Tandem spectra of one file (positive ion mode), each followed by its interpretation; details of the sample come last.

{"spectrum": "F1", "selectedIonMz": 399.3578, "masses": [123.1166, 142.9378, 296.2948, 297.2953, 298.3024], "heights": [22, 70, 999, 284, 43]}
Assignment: Likely pendecamaine, CCCCCCCCCCCCCCCC(=O)NCCC[N+](C)(C)CC(=O)[O-] or a close isomer (C23H46N2O3, [M+H]+). Likely class: Carboxylic acids and derivatives. Confidence 0.80. Retention 7.8 min.
Candidates for C23H46N2O3 [M+H]+, with the chance of each: pendecamaine, CCCCCCCCCCCCCCCC(=O)NCCC[N+](C)(C)CC(=O)[O-], p=0.80; not listed, p=0.20
Assigned peaks: 296.2948 = C19H38NO+

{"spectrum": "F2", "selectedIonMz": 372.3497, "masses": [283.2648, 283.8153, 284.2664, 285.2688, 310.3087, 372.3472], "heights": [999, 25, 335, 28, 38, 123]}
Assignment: [M]+ of C22H46NO3; a weak lead is 2-hexadecanoyloxyethyl-(2-hydroxyethyl)-dimethylazanium, CCCCCCCCCCCCCCCC(=O)OCC[N+](C)(C)CCO or something close to it. Confidence 0.63. Retention 8.3 min.
Candidates for C22H46NO3 [M]+, with the chance of each: 2-hexadecanoyloxyethyl-(2-hydroxyethyl)-dimethylazanium, CCCCCCCCCCCCCCCC(=O)OCC[N+](C)(C)CCO, p=0.63; not listed, p=0.37
Assigned peaks: 372.3472 = C22H46NO3+ (precursor); 283.2648 = C18H35O2+ (loss of C4H11NO)

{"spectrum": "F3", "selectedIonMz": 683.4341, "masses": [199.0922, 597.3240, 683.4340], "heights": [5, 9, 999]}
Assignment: Ion C35H64NaO11+, likely [M+Na]+ of C35H64O11; structure open. This ion alone may not settle the call. Confidence 0.73. Retention 8.3 min.
Assigned peaks: 683.4340 = C35H64NaO11+ (precursor); 597.3240 = C29H50NaO11+ (loss of C6H14); 199.0922 = C8H16NaO4+

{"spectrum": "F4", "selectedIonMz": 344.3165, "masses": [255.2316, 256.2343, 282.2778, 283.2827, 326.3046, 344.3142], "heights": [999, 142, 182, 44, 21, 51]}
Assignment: Best ion formula, uncertain: C20H42NO3+. Confidence 0.74. Retention 7.5 min.
Assigned peaks: 344.3142 = C20H42NO3+ (precursor); 282.2778 = C18H36NO+ (loss of C2H6O2); 255.2316 = C16H31O2+ (loss of C4H11NO)

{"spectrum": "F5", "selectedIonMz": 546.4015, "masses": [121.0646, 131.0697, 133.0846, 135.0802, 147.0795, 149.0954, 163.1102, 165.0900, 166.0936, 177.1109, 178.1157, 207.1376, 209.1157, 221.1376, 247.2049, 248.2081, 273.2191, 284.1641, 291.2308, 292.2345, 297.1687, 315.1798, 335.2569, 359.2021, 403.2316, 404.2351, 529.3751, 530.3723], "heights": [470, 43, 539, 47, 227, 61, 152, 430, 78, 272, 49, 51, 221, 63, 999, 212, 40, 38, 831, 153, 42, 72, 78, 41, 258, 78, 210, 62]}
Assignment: [M+NH4]+ of C29H52O8; a weak lead is CCCCCCCCCc1ccc(OCCOCCOCCOCCOCCOCCOCCO)cc1 or something close to it. Confidence 0.51. Retention 8.4 min.
Candidates for C29H52O8 [M+NH4]+, with the chance of each: CCCCCCCCCc1ccc(OCCOCCOCCOCCOCCOCCOCCO)cc1, p=0.21; CCCCCCC(C)(C)c1ccc(OCCOCCOCCOCCOCCOCCOCCO)cc1, p=0.17; not listed, p=0.62
Assigned peaks: 530.3723 = C28H52NO8+ (loss of CH4); 529.3751 = C29H53O8+ (loss of NH3); 403.2316 = C20H35O8+; 359.2021 = C18H31O7+; 315.1798 = C16H27O6+; 297.1687 = C16H25O5+; 291.2308 = C19H31O2+; 273.2191 = C19H29O+; 247.2049 = C17H27O+; 209.1157 = C12H17O3+; 207.1376 = C13H19O2+; 165.0900 = C10H13O2+; 163.1102 = C11H15O+; 149.0954 = C10H13O+; 147.0795 = C10H11O+; 135.0802 = C9H11O+; 131.0697 = C6H11O3+; 121.0646 = C8H9O+

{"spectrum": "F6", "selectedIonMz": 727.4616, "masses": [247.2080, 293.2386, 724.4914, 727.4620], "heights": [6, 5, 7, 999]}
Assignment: Best ion formula, uncertain: C37H68NaO12+. This ion alone may not settle the call. Retention 8.3 min.

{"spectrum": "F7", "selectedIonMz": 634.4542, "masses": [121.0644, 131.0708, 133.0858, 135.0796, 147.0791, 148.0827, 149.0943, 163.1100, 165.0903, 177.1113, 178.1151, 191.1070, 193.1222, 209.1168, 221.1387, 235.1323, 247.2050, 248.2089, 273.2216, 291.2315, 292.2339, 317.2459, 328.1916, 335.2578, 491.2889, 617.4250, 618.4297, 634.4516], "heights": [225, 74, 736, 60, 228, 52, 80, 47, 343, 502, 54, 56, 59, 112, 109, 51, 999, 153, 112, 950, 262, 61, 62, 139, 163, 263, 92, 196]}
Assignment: Tentatively Nonoxynol-9, CCCCCCCCCc1ccc(OCCOCCOCCOCCOCCOCCOCCOCCOCCO)cc1 (C33H60O10, [M+NH4]+). Confidence 0.53. Retention 8.4 min.
Candidates for C33H60O10 [M+NH4]+, with the chance of each: Nonoxynol-9, CCCCCCCCCc1ccc(OCCOCCOCCOCCOCCOCCOCCOCCOCCO)cc1, p=0.53; CCC(C)CCC(CC)c1ccc(OCCOCCOCCOCCOCCOCCOCCOCCOCCO)cc1, p=0.07; CCC(C)CC(C)(CC)c1ccc(OCCOCCOCCOCCOCCOCCOCCOCCOCCO)cc1, p=0.06; CCCCCCC(C)(C)c1ccc(OCCOCCOCCOCCOCCOCCOCCOCCOCCO)cc1, p=0.05; not listed, p=0.29
Assigned peaks: 634.4516 = C33H64NO10+ (precursor); 617.4250 = C33H61O10+ (loss of NH3); 491.2889 = C24H43O10+; 335.2578 = C21H35O3+; 328.1916 = C20H26NO3+; 317.2459 = C21H33O2+; 291.2315 = C19H31O2+; 273.2216 = C19H29O+; 247.2050 = C17H27O+; 235.1323 = C14H19O3+; 221.1387 = C10H21O5+; 209.1168 = C12H17O3+; 193.1222 = C12H17O2+; 191.1070 = C12H15O2+; 177.1113 = C8H17O4+; 165.0903 = C10H13O2+; 163.1100 = C11H15O+; 149.0943 = C10H13O+; 147.0791 = C10H11O+; 135.0796 = C9H11O+; 133.0858 = C6H13O3+; 131.0708 = C6H11O3+; 121.0644 = C8H9O+

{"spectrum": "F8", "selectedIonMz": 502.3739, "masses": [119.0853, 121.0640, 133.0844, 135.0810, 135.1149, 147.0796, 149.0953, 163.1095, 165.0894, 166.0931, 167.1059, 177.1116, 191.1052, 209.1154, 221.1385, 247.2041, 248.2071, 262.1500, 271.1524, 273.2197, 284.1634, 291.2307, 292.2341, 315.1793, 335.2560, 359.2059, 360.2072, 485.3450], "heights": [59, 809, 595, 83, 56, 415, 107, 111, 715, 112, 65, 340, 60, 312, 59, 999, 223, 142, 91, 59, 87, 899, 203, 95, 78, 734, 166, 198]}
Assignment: [M+NH4]+ of C27H48O7; a weak lead is CCCCCCCCCc1ccc(OCCOCCOCCOCCOCCOCCO)cc1 or something close to it. Likely class: Benzene and substituted derivatives. Confidence 0.51. Retention 8.4 min.
Candidates for C27H48O7 [M+NH4]+, with the chance of each: CCCCCCCCCc1ccc(OCCOCCOCCOCCOCCOCCO)cc1, p=0.37; CCCCCCC(C)(C)c1ccc(OCCOCCOCCOCCOCCOCCO)cc1, p=0.29; CCC(C)CCC(CC)c1ccc(OCCOCCOCCOCCOCCOCCO)cc1, p=0.04; not listed, p=0.30
Assigned peaks: 485.3450 = C27H49O7+ (loss of NH3); 359.2059 = C18H31O7+; 315.1793 = C16H27O6+; 273.2197 = C19H29O+; 271.1524 = C14H23O5+; 247.2041 = C17H27O+; 209.1154 = C12H17O3+; 191.1052 = C12H15O2+; 167.1059 = C10H15O2+; 165.0894 = C10H13O2+; 149.0953 = C10H13O+; 147.0796 = C10H11O+; 135.1149 = C10H15+; 135.0810 = C9H11O+; 121.0640 = C8H9O+; 119.0853 = C9H11+

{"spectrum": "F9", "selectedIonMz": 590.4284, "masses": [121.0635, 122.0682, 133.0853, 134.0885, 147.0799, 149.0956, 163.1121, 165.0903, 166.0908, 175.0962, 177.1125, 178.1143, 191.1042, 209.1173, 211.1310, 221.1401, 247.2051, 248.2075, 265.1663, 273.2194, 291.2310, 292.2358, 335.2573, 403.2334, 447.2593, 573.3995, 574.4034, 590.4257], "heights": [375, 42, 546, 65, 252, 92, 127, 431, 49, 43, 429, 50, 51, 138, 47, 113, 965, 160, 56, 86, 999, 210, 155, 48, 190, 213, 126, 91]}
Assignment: [M+NH4]+ of C31H56O9; a weak lead is CCCCCCCCCc1ccc(OCCOCCOCCOCCOCCOCCOCCOCCO)cc1 or something close to it. Confidence 0.52. Retention 8.4 min.
Candidates for C31H56O9 [M+NH4]+, with the chance of each: CCCCCCC(C)(C)c1ccc(OCCOCCOCCOCCOCCOCCOCCOCCO)cc1, p=0.19; CCCCCCCCCc1ccc(OCCOCCOCCOCCOCCOCCOCCOCCO)cc1, p=0.19; not listed, p=0.62
Assigned peaks: 590.4257 = C31H60NO9+ (precursor); 573.3995 = C31H57O9+ (loss of NH3); 447.2593 = C22H39O9+; 403.2334 = C20H35O8+; 291.2310 = C19H31O2+; 273.2194 = C19H29O+; 265.1663 = C12H25O6+; 247.2051 = C17H27O+; 211.1310 = C12H19O3+; 209.1173 = C12H17O3+; 191.1042 = C12H15O2+; 175.0962 = C8H15O4+; 165.0903 = C10H13O2+; 163.1121 = C11H15O+; 149.0956 = C10H13O+; 147.0799 = C10H11O+; 121.0635 = C8H9O+

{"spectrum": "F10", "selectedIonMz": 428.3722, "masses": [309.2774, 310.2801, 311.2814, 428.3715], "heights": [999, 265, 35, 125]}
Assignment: [M]+ of C25H50NO4; a weak lead is CCCCCCCCC=CCCCCCCCC(=O)OCC[N+](C)(CCO)CCO or something close to it. Confidence 0.59. Retention 8.3 min.
Candidates for C25H50NO4 [M]+, with the chance of each: CCCCCCCCC=CCCCCCCCC(=O)OCC[N+](C)(CCO)CCO, p=0.59; not listed, p=0.41
Assigned peaks: 428.3715 = C25H50NO4+ (precursor); 309.2774 = C20H37O2+

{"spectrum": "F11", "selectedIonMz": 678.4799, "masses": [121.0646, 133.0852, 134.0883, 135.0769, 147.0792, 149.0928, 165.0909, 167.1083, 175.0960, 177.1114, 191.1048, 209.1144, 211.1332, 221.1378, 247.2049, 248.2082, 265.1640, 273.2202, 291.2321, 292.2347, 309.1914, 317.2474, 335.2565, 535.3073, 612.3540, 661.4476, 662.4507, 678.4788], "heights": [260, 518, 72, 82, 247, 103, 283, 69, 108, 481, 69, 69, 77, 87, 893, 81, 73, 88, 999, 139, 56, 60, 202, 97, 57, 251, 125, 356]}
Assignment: [M+NH4]+ of C35H64O11; a weak lead is CCCCCCCCCc1ccc(OCCOCCOCCOCCOCCOCCOCCOCCOCCOCCO)cc1 or something close to it. Confidence 0.50. Retention 8.4 min.
Candidates for C35H64O11 [M+NH4]+, with the chance of each: CCCCCCCCCc1ccc(OCCOCCOCCOCCOCCOCCOCCOCCOCCOCCO)cc1, p=0.27; CCCCCCC(C)(C)c1ccc(OCCOCCOCCOCCOCCOCCOCCOCCOCCOCCO)cc1, p=0.16; CC(C)CC(C)CC(C)c1ccc(OCCOCCOCCOCCOCCOCCOCCOCCOCCOCCO)cc1, p=0.04; not listed, p=0.53
Assigned peaks: 678.4788 = C35H68NO11+ (precursor); 661.4476 = C35H65O11+ (loss of NH3); 535.3073 = C26H47O11+; 335.2565 = C21H35O3+; 317.2474 = C21H33O2+; 309.1914 = C14H29O7+; 291.2321 = C19H31O2+; 273.2202 = C19H29O+; 265.1640 = C12H25O6+; 247.2049 = C17H27O+; 221.1378 = C10H21O5+; 211.1332 = C12H19O3+; 191.1048 = C12H15O2+; 177.1114 = C8H17O4+; 175.0960 = C8H15O4+; 167.1083 = C10H15O2+; 165.0909 = C10H13O2+; 147.0792 = C10H11O+; 133.0852 = C6H13O3+; 121.0646 = C8H9O+

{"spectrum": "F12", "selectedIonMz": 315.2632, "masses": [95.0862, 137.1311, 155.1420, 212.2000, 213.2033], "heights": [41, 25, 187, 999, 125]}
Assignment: Tentatively 2-[3-(decanoylamino)propyl-dimethylazaniumyl]acetate, CCCCCCCCCC(=O)NCCC[N+](C)(C)CC(=O)[O-] (C17H34N2O3, [M+H]+). Confidence 0.54. Retention 5.4 min.
Candidates for C17H34N2O3 [M+H]+, with the chance of each: 2-[3-(decanoylamino)propyl-dimethylazaniumyl]acetate, CCCCCCCCCC(=O)NCCC[N+](C)(C)CC(=O)[O-], p=0.54; not listed, p=0.46
Assigned peaks: 212.2000 = C13H26NO+; 155.1420 = C10H19O+; 95.0862 = C7H11+

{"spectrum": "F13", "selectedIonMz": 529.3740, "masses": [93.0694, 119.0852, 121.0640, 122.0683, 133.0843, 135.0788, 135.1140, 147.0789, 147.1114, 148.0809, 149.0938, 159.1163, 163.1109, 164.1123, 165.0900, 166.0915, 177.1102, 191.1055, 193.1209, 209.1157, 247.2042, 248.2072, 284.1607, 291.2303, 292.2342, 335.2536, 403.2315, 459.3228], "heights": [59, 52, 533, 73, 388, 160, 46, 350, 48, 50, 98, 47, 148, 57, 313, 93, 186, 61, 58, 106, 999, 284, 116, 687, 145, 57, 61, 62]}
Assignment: [M+H]+ of C29H52O8; a weak lead is CCCCCCCCCc1ccc(OCCOCCOCCOCCOCCOCCOCCO)cc1 or something close to it. Confidence 0.50. Retention 8.4 min.
Candidates for C29H52O8 [M+H]+, with the chance of each: CCCCCCCCCc1ccc(OCCOCCOCCOCCOCCOCCOCCO)cc1, p=0.38; CCCCCCC(C)(C)c1ccc(OCCOCCOCCOCCOCCOCCOCCO)cc1, p=0.07; CCCCCCCCCc1ccccc1OCCOCCOCCOCCOCCOCCOCCO, p=0.05; not listed, p=0.50
Assigned peaks: 403.2315 = C20H35O8+; 291.2303 = C19H31O2+; 247.2042 = C17H27O+; 209.1157 = C12H17O3+; 193.1209 = C12H17O2+; 191.1055 = C12H15O2+; 165.0900 = C10H13O2+; 163.1109 = C11H15O+; 159.1163 = C12H15+; 147.0789 = C10H11O+; 135.0788 = C9H11O+; 121.0640 = C8H9O+; 119.0852 = C9H11+; 93.0694 = C7H9+

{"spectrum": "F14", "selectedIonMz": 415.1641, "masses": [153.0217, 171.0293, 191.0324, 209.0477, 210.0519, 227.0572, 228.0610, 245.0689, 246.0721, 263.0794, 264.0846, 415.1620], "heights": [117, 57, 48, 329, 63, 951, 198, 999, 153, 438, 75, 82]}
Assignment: Tentative formulas, best first: C17H27N4O6S+ 0.08. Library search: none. Retention 4.3 min.

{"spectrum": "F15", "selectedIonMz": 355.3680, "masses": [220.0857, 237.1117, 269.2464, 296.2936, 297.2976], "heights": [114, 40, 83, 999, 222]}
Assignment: [M]+ of C22H47N2O; a weak lead is 3-(hexadecanoylamino)propyl-trimethylazanium, CCCCCCCCCCCCCCCC(=O)NCCC[N+](C)(C)C or something close to it. Likely class: Fatty Acyls. Confidence 0.50. Retention 7.8 min.
Candidates for C22H47N2O [M]+, with the chance of each: 3-(hexadecanoylamino)propyl-trimethylazanium, CCCCCCCCCCCCCCCC(=O)NCCC[N+](C)(C)C, p=0.50; not listed, p=0.50
Assigned peaks: 296.2936 = C19H38NO+ (loss of C3H9N)

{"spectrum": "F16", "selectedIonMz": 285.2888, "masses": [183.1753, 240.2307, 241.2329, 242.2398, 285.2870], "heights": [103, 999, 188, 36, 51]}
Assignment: Likely N-[3-(Dimethylamino)propyl]dodecanamide, CCCCCCCCCCCC(=O)NCCCN(C)C or a close isomer (C17H36N2O, [M+H]+). Likely class: Fatty Acyls. Confidence 0.90. Retention 6.2 min.
Candidates for C17H36N2O [M+H]+, with the chance of each: N-[3-(Dimethylamino)propyl]dodecanamide, CCCCCCCCCCCC(=O)NCCCN(C)C, p=0.90; not listed, p=0.10
Assigned peaks: 285.2870 = C17H37N2O+ (precursor); 240.2307 = C15H30NO+ (loss of C2H7N); 183.1753 = C12H23O+

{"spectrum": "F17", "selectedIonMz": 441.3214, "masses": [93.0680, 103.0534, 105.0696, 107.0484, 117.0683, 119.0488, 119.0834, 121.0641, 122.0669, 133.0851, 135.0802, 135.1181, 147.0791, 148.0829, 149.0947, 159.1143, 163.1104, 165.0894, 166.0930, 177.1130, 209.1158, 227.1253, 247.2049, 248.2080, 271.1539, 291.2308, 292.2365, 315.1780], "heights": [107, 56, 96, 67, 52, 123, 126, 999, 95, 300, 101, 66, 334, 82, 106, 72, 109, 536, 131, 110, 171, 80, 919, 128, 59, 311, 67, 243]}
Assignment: [M+H]+ of C25H44O6; a weak lead is CCCCCCCCCc1ccc(OCCOCCOCCOCCOCCO)cc1 or something close to it. Likely class: Phenol ethers. Confidence 0.52. Retention 8.5 min.
Candidates for C25H44O6 [M+H]+, with the chance of each: CCCCCCCCCc1ccc(OCCOCCOCCOCCOCCO)cc1, p=0.21; CCCCCCC(C)(C)c1ccc(OCCOCCOCCOCCOCCO)cc1, p=0.09; CCC(C)CCC(CC)c1ccc(OCCOCCOCCOCCOCCO)cc1, p=0.04; not listed, p=0.66
Assigned peaks: 315.1780 = C16H27O6+; 291.2308 = C19H31O2+; 271.1539 = C14H23O5+; 247.2049 = C17H27O+; 227.1253 = C12H19O4+; 209.1158 = C12H17O3+; 165.0894 = C10H13O2+; 163.1104 = C11H15O+; 149.0947 = C10H13O+; 147.0791 = C10H11O+; 135.1181 = C10H15+; 135.0802 = C9H11O+; 121.0641 = C8H9O+; 119.0488 = C8H7O+; 117.0683 = C9H9+; 107.0484 = C7H7O+; 105.0696 = C8H9+; 103.0534 = C8H7+; 93.0680 = C7H9+

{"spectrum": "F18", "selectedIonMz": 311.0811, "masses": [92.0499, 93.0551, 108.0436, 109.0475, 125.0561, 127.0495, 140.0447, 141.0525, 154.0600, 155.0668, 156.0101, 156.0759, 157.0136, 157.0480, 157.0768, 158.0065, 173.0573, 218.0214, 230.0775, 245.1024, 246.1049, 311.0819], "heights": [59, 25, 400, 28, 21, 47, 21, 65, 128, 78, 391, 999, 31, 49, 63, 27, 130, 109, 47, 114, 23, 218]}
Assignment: [M+H]+ of C12H14N4O4S, probably Sulfadimethoxine, COc1cc(NS(=O)(=O)c2ccc(N)cc2)nc(OC)n1. Likely class: Benzene and substituted derivatives. Confidence 0.78. Retention 4.7 min.
Candidates for C12H14N4O4S [M+H]+, with the chance of each: Sulfadimethoxine, COc1cc(NS(=O)(=O)c2ccc(N)cc2)nc(OC)n1, p=0.78; sulphamoprine, COc1cc(OC)nc(NS(=O)(=O)c2ccc(N)cc2)n1, p=0.09; Sulfadoxine, COc1ncnc(NS(=O)(=O)c2ccc(N)cc2)c1OC, p=0.05; not listed, p=0.08
Assigned peaks: 311.0819 = C12H15N4O4S+ (precursor); 245.1024 = C12H13N4O2+ (loss of H2O2S); 173.0573 = C6H9N2O4+; 156.0759 = C6H10N3O2+ (*Nc1cc(OC)nc(OC)n1); 154.0600 = C6H8N3O2+ (*Nc1cc(OC)nc(OC)n1); 127.0495 = C5H7N2O2+; 108.0436 = C6H6NO+; 92.0499 = C6H6N+ (*c1ccc(N)cc1)

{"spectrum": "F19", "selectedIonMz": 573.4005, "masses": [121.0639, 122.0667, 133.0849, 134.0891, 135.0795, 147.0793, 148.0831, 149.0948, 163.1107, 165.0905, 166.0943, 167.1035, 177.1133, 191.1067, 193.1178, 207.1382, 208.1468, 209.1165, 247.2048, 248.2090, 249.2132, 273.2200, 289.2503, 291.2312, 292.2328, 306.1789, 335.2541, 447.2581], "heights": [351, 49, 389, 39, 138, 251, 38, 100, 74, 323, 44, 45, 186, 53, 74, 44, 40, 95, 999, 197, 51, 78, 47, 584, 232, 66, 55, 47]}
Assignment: Tentatively CCCCCCCCCc1ccc(OCCOCCOCCOCCOCCOCCOCCOCCO)cc1 (C31H56O9, [M+H]+). Confidence 0.51. Retention 8.4 min.
Candidates for C31H56O9 [M+H]+, with the chance of each: CCCCCCCCCc1ccc(OCCOCCOCCOCCOCCOCCOCCOCCO)cc1, p=0.51; CCCCCCC(C)(C)c1ccc(OCCOCCOCCOCCOCCOCCOCCOCCO)cc1, p=0.03; CCC(C)CCC(CC)c1ccc(OCCOCCOCCOCCOCCOCCOCCOCCO)cc1, p=0.03; not listed, p=0.43
Assigned peaks: 447.2581 = C22H39O9+; 335.2541 = C21H35O3+; 291.2312 = C19H31O2+; 289.2503 = C20H33O+; 273.2200 = C19H29O+; 247.2048 = C17H27O+; 209.1165 = C12H17O3+; 207.1382 = C13H19O2+; 191.1067 = C12H15O2+; 165.0905 = C10H13O2+; 163.1107 = C11H15O+; 149.0948 = C10H13O+; 147.0793 = C10H11O+; 135.0795 = C9H11O+; 121.0639 = C8H9O+

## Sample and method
Source given for the study: Homo sapiens
Instrument: maXis
Material: child mattress dust
Health: no asthma
Project: Mattress Dust
